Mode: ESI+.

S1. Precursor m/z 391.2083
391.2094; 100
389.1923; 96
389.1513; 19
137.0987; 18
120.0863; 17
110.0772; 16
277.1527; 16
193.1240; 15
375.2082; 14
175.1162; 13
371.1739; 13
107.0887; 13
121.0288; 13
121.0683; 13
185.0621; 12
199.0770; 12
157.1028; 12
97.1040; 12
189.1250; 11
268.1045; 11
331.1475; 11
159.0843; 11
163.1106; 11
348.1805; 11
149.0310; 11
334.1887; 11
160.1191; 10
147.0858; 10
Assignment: Ion formula probably C20H32NaO6+. RT 3.7 min.

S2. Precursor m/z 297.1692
215.1434; 100 <C15H19O+ (loss of CH6O4)>
233.1539; 81 <C15H21O2+ (loss of CH2O2 + H2O)>
135.1183; 72 <C10H15+>
197.1338; 67 <C15H17+>
173.1318; 63
171.1175; 55 <C13H15+>
231.1388; 51 <C15H19O2+ (loss of CH6O3)>
119.0882; 45
185.1314; 42
159.1184; 40 <C12H15+>
145.1032; 37
107.0876; 34
213.1278; 30 <C15H17O+ (loss of CH8O4)>
95.0885; 30
187.1489; 30 <C14H19+>
169.1020; 29 <C13H13+>
189.1281; 29 <C13H17O+>
161.1344; 27
133.1023; 24 <C10H13+>
203.1411; 24
131.0880; 23
159.0825; 21
172.1205; 17
251.1652; 17 <C15H23O3+ (loss of CH2O2)>
157.1050; 16
147.1164; 16
105.0712; 15 <C8H9+>
234.1572; 14
Assignment: Ion C16H25O5+, likely [M+H]+ of C16H24O5; structure open. RT 3.7 min.

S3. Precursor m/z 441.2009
177.0557; 100 <C10H9O3+ feruloyl acylium>
145.0293; 46 <C9H5O2+>
178.0594; 17
439.2289; 8
301.1816; 7 <C19H25O3+>
265.1569; 6 <C14H21N2O3+>
161.1357; 5
117.0366; 4
Assignment: Likely Diferuloyl putrescine, COc1cc(C=CC(=O)NCCCCNC(=O)C=Cc2ccc(O)c(OC)c2)ccc1O (C24H28N2O6, [M+H]+). RT 3.8 min.
Chance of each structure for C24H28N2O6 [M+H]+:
- Diferuloyl putrescine, COc1cc(C=CC(=O)NCCCCNC(=O)C=Cc2ccc(O)c(OC)c2)ccc1O: 80%
- none of these: 20%

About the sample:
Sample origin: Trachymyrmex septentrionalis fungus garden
Mass spectrometer: maXis
Material: fungus garden
Extract: dichloromethane:methanol 2:1
Treatment: untreated (dry)
Time: day 2
Study: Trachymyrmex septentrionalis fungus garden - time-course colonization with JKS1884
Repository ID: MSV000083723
